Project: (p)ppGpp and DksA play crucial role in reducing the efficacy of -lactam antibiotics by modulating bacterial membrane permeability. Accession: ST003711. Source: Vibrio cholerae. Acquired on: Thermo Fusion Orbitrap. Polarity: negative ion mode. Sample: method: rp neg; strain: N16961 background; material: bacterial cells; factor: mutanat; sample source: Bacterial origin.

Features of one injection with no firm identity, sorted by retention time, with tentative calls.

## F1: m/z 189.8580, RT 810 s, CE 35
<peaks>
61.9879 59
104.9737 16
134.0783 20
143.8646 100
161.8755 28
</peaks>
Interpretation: Reads as inorganic or metal-containing ion. A better scan would help confirm this. Estimated probability 0.78.

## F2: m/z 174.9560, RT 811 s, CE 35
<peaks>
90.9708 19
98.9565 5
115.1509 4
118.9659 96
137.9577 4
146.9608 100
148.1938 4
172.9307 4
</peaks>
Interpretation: Reads as calcium adduct ion (CaC3H3O6-). Estimated probability 0.89.

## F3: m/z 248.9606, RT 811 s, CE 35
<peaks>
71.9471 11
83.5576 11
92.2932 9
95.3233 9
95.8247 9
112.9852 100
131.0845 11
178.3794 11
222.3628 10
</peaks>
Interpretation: Reads as inorganic or metal-containing ion. A better scan would help confirm this. Estimated probability 0.78.
